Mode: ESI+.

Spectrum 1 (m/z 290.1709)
70.0658 100 C4H8N+
82.0657 10 C5H8N+
83.0610 9 C4H7N2+
86.0606 15 C4H8NO+
86.0970 38 C5H12N+
88.0398 14 C3H6NO2+
112.0760 70 C6H10NO+
114.0552 53 C5H8NO2+
115.0587 21
116.0709 39 C5H10NO2+
119.0816 9 C4H11N2O2+
128.0709 10 C6H10NO2+
131.0816 26 C5H11N2O2+
132.1020 28 C6H14NO2+
138.0548 21 C7H8NO2+
159.0764 29 C6H11N2O3+
173.1287 11 C8H17N2O2+
181.0971 44 C9H13N2O2+
203.1026 27 C8H15N2O4+ (loss of C4H9NO)
219.1340 20 C9H19N2O4+ (loss of C3H5NO)
227.1027 10 C10H15N2O4+ (loss of C2H9NO)
245.1158 15
Annotation: Ion formula probably C12H24N3O5+. Estimated probability 0.71. RT 5.5 min.

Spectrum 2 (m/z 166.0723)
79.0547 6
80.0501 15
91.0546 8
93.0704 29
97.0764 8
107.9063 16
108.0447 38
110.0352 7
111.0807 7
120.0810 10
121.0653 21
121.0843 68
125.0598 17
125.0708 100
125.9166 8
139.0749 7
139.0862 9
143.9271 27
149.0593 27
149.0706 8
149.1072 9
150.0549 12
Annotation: Ion formula probably C6H8N5O+. The call may need more than this one scan. Some main peaks are unassigned, so the spectrum may be mixed. RT 5.8 min.

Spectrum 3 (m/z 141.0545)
70.0658 7
71.0498 49 C4H7O+ (loss of C3H2O2)
72.0450 4
81.0340 13 C5H5O+ (loss of C2H4O2)
82.0657 25
85.0289 5 C4H5O2+ (loss of C3H4O)
85.0653 2
95.0496 49 C6H7O+ (loss of CH2O2)
95.0859 3
97.0651 2
99.0445 5 C5H7O2+ (loss of C2H2O)
99.0920 100
100.0760 5
113.0599 92 C6H9O2+ (loss of CO)
123.0440 7 C7H7O2+ (loss of H2O)
141.0542 58 C7H9O3+ precursor
Annotation: Composition C7H9O3+; not identified further. Estimated probability 0.99. RT 5.8 min.

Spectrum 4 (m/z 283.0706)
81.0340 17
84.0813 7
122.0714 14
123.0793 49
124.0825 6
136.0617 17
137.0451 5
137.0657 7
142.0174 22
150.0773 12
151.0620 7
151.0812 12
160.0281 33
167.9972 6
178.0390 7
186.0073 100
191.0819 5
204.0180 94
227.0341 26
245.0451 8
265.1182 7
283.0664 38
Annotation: By mass alone: 151.0620 C6H7N4O+, 150.0773 C6H8N5+, 136.0617 C5H6N5+, 122.0714 C6H8N3+, 84.0813 C5H10N+, 81.0340 C5H5O+. RT 5.5 min.

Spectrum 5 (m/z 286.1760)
70.0658 72 C4H8N+
86.0969 19 C5H12N+
116.0708 3
173.0920 100 C7H13N2O3+
183.1491 8 C10H19N2O+
211.1439 8 C11H19N2O2+ (loss of C2H5NO2)
286.1757 15 C13H24N3O4+ precursor
Annotation: Tentatively Ile-Pro-Gly, CCC(C)C(N)C(=O)N1CCCC1C(=O)NCC(=O)O or a related isomer (C13H23N3O4, [M+H]+). Likely class: Carboxylic acids and derivatives. Estimated probability 0.51. RT 5.8 min.
Chance of each structure for C13H23N3O4 [M+H]+: Leu-Pro-Gly, CC(C)CC(N)C(=O)N1CCCC1C(=O)NCC(=O)O 30%; Ile-Pro-Gly, CCC(C)C(N)C(=O)N1CCCC1C(=O)NCC(=O)O 10%; something else 60%

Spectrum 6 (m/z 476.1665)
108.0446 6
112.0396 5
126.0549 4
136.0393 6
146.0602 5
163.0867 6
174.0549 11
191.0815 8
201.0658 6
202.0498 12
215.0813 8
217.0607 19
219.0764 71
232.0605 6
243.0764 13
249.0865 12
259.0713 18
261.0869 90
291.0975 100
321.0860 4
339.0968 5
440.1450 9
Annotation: Formula candidates: C22H26N3O9+ (97% of fragment height). By mass alone: 108.0446 C6H6NO+. RT 5.7 min.

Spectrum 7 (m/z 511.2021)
138.0537 4
163.0849 4
167.0795 2
180.0630 30 C7H11NNaO3+
239.1001 35 C9H16N2NaO4+
267.0954 100 C10H16N2NaO5+
Annotation: Ion formula probably C20H32N4NaO10+. Estimated probability 0.56. RT 5.7 min.

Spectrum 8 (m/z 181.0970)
70.0658 22 C4H8N+
72.0814 25 C4H10N+
81.0703 16 C6H9+
83.0609 100 C4H7N2+ (loss of C5H6O2)
84.0449 50 C4H6NO+ (loss of C5H7NO)
84.0813 54 C5H10N+ (loss of C4H3NO2)
95.0608 16 C5H7N2+ (loss of C4H6O2)
99.0555 16 C4H7N2O+ (loss of C5H6O)
109.0650 17 C7H9O+ (loss of C2H4N2O)
119.0608 15 C7H7N2+ (loss of C2H6O2)
123.0557 26 C6H7N2O+ (loss of C3H6O)
123.0813 23 C8H11O+ (loss of CH2N2O)
123.0909 21 C7H11N2+ (loss of C2H2O2)
125.0710 66 C6H9N2O+ (loss of C3H4O)
137.0602 19 C8H9O2+ (loss of CH4N2)
137.0713 33 C7H9N2O+ (loss of C2H4O)
137.1077 15 C8H13N2+ (loss of CO2)
138.1279 20
141.0655 39 C6H9N2O2+ (loss of C3H4)
141.1021 40
165.0651 27 C8H9N2O2+ (loss of CH4)
165.1018 30
Annotation: Composition C9H13N2O2+; not identified further. A better scan would help confirm this. Estimated probability 0.96. RT 5.8 min.

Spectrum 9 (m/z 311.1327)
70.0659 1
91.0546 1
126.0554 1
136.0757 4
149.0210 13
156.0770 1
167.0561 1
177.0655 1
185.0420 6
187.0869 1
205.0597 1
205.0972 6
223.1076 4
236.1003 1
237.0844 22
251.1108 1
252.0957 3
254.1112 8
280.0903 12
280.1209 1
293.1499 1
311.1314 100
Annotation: Neutral losses: CH5N to 280.0903. By mass alone: 126.0554 C6H8NO2+. RT 5.7 min.

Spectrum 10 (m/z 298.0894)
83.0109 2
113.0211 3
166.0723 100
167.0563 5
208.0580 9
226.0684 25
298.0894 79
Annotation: Composition C11H17NNaO7+; not identified further. Another ion of the same compound would help confirm this. RT 5.6 min.

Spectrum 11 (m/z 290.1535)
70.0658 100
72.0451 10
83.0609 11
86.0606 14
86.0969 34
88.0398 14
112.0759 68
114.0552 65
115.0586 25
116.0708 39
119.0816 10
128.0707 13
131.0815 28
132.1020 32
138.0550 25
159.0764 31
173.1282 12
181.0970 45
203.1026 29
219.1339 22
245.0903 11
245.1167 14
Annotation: By mass alone: 173.1282 C8H17N2O2+, 159.0764 C6H11N2O3+, 132.1020 C6H14NO2+, 131.0815 C5H11N2O2+, 128.0707 C6H10NO2+, 119.0816 C4H11N2O2+, 116.0708 C5H10NO2+, 114.0552 C5H8NO2+, 112.0759 C6H10NO+, 88.0398 C3H6NO2+, 86.0969 C5H12N+, 86.0606 C4H8NO+, 83.0609 C4H7N2+. RT 5.6 min.

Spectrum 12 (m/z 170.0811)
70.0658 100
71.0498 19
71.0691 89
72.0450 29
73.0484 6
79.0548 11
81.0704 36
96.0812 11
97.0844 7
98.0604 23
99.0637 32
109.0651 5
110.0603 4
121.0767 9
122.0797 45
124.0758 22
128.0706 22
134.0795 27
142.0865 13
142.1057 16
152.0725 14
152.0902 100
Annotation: Composition C8H12NO3+; not identified further. RT 5.5 min.

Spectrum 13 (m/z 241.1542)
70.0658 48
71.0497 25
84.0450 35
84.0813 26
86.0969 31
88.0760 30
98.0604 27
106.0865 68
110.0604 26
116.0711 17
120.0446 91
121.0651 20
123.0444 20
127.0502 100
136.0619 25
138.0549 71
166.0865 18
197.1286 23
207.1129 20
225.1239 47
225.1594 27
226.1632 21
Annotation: By mass alone: 166.0865 C9H12NO2+, 138.0549 C7H8NO2+, 127.0502 C5H7N2O2+, 123.0444 C7H7O2+, 121.0651 C8H9O+, 116.0711 C5H10NO2+, 110.0604 C6H8NO+, 106.0865 C4H12NO2+, 98.0604 C5H8NO+, 88.0760 C4H10NO+, 86.0969 C5H12N+, 84.0813 C5H10N+, 84.0450 C4H6NO+, 71.0497 C4H7O+. RT 5.7 min.

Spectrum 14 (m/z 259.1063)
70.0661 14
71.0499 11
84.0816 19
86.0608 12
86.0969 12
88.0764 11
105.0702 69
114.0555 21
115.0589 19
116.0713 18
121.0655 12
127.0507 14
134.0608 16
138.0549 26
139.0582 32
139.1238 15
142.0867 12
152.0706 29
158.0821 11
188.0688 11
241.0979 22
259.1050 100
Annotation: By mass alone: 152.0706 C8H10NO2+, 142.0867 C7H12NO2+, 138.0549 C7H8NO2+, 127.0507 C5H7N2O2+, 121.0655 C8H9O+, 114.0555 C5H8NO2+, 105.0702 C8H9+, 86.0969 C5H12N+. RT 5.8 min.

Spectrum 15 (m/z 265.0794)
74.0606 5 C3H8NO+
85.0402 18 C3H5N2O+
107.0495 86 C7H7O+
113.0712 35 C5H9N2O+
119.0494 3
136.0757 28 C8H10NO+
139.0365 6 C5H8NaO3+
141.0658 24 C6H9N2O2+
149.0322 65 C5H6N2NaO2+
149.0713 3 C8H9N2O+
162.0547 11 C9H8NO2+
164.0704 9 C9H10NO2+
174.0913 6
176.1068 6
191.0812 8 C10H11N2O2+ (loss of H3NaO3)
192.1019 3
219.1127 15
221.0923 4
223.1208 7
237.1220 5
247.1074 27
265.0794 100 C10H14N2NaO5+ precursor
Annotation: Likely Thymidine, Cc1cn(C2CC(O)C(CO)O2)c(=O)[nH]c1=O or a close isomer (C10H14N2O5, [M+Na]+). Estimated probability 0.74. RT 5.8 min.
Chance of each structure for C10H14N2O5 [M+Na]+: Thymidine, Cc1cn(C2CC(O)C(CO)O2)c(=O)[nH]c1=O 36%; Cc1cn(C2OCC(O)C2CO)c(=O)nc1O 3%; something else 61%

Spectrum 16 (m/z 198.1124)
70.0658 29 C4H8N+
71.0498 48 C4H7O+
86.0065 84
97.0290 25 C5H5O2+
97.0652 37 C6H9O+
98.0604 29 C5H8NO+
112.0760 100 C6H10NO+ (loss of C4H6O2)
114.0552 61 C5H8NO2+ (loss of C5H8O)
128.0166 49
129.9956 25
136.1119 28 C9H14N+ (loss of CH2O3)
140.0706 44 C7H10NO2+ (loss of C3H6O)
152.0164 75
152.1070 31 C9H14NO+ (loss of CH2O2)
154.0865 30 C8H12NO2+ (loss of C2H4O)
158.0811 26 C7H12NO3+ (loss of C3H4)
164.0163 71
164.0899 38
182.0271 24
182.0813 41 C9H12NO3+ (loss of CH4)
182.1003 44
182.1175 54
Annotation: Ion formula probably C10H16NO3+. Estimated probability 0.63. RT 5.6 min.

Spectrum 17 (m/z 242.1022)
70.0658 33 C4H8N+
71.0501 15 C4H7O+
84.0450 25 C4H6NO+
84.0817 13 C5H10N+
86.0608 11 C4H8NO+
86.0969 18 C5H12N+
88.0766 12 C4H10NO+
98.0609 13 C5H8NO+
99.0448 12 C5H7O2+
106.0866 24 C4H12NO2+
110.0605 17 C6H8NO+
117.0547 16 C5H9O3+
120.0445 40 C7H6NO+
123.0449 13 C7H7O2+
127.0503 100
136.0623 15
138.0553 29 C7H8NO2+
197.1280 17
207.1134 12
225.1231 22
225.1615 12
226.1632 17
Annotation: Ion formula probably C11H16NO5+. Estimated probability 0.82. RT 5.7 min.

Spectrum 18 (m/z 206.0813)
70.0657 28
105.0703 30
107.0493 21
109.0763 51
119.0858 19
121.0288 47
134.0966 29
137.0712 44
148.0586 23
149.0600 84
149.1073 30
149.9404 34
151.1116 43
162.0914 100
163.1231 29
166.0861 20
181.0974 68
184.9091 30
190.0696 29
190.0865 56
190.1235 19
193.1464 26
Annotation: Likely formula C11H11NO3 ([M+H]+, ion C11H12NO3+). RT 5.6 min.

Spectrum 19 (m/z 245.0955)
70.0657 100 C4H8N+
74.0606 4
82.0656 5 C5H8N+
86.0605 4
88.0397 7 C3H6NO2+
96.0447 3
112.0759 30 C6H10NO+
114.0551 12 C5H8NO2+
116.0707 16 C5H10NO2+
125.0709 5 C6H9N2O+
128.0706 2
156.0653 3
181.0969 30 C9H13N2O2+ (loss of CH4OS)
203.1024 7
Annotation: Ion formula probably C10H17N2O3S+. Likely class: Carboxylic acids and derivatives. Estimated probability 0.76. RT 5.5 min.
Chance of each structure for C10H16N2O3S [M+H]+: Cyclo(L-Pro-OMet), C[S+]([O-])CCC1NC(=O)C2CCCN2C1=O 10%; something else 90%

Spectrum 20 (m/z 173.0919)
70.0658 100 C4H8N+
72.0815 9 C4H10N+
84.0448 5 C4H6NO+ (loss of C3H7NO2)
86.0605 6 C4H8NO+ (loss of C3H5NO2)
86.0970 9 C5H12N+ (loss of C2HNO3)
87.0559 7 C3H7N2O+ (loss of C4H6O2)
90.9037 15
96.0448 5 C5H6NO+ (loss of C2H7NO2)
101.0714 9 C4H9N2O+ (loss of C3H4O2)
110.0967 6
113.0711 6 C5H9N2O+ (loss of C2H4O2)
114.0554 18 C5H8NO2+ (loss of C2H5NO)
114.0916 30 C6H12NO+ (loss of CHNO2)
116.0708 14 C5H10NO2+ (loss of C2H3NO)
127.0867 6 C6H11N2O+ (loss of CH2O2)
128.1071 17
130.0651 11
131.1180 9
131.9297 6
145.0757 14
149.9404 31
173.0917 28 C7H13N2O3+ precursor
Annotation: Likely formula C7H12N2O3 ([M+H]+, ion C7H13N2O3+). Estimated probability 0.78. RT 5.7 min.

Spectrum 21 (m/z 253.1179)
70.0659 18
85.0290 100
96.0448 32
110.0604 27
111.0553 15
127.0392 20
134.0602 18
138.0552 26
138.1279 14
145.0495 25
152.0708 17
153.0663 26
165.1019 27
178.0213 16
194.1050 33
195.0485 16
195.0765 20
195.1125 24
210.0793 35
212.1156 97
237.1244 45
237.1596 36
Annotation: By mass alone: 153.0663 C7H9N2O2+, 152.0708 C8H10NO2+, 145.0495 C6H9O4+, 138.1279 C9H16N+, 138.0552 C7H8NO2+, 127.0392 C6H7O3+, 111.0553 C5H7N2O+, 110.0604 C6H8NO+, 96.0448 C5H6NO+, 85.0290 C4H5O2+. RT 5.8 min.

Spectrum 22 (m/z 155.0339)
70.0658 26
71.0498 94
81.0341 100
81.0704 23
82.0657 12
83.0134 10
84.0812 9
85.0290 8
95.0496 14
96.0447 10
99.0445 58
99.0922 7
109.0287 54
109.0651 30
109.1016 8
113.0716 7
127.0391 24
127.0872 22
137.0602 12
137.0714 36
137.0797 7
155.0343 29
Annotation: Neutral losses: CO to 127.0391, CH2O2 to 109.0287, C2H2O3 to 81.0341. By mass alone: 127.0391 C6H7O3+, 109.0287 C6H5O2+, 99.0445 C5H7O2+, 95.0496 C6H7O+, 85.0290 C4H5O2+, 81.0341 C5H5O+. RT 5.6 min.

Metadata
MS platform: Q Exactive
This injection: medium: modified maltose-yeast extract-malt extract agar; run type: medium control
Data set: Metabolomics of plant pathogen Streptomyces sp. 11-1-2
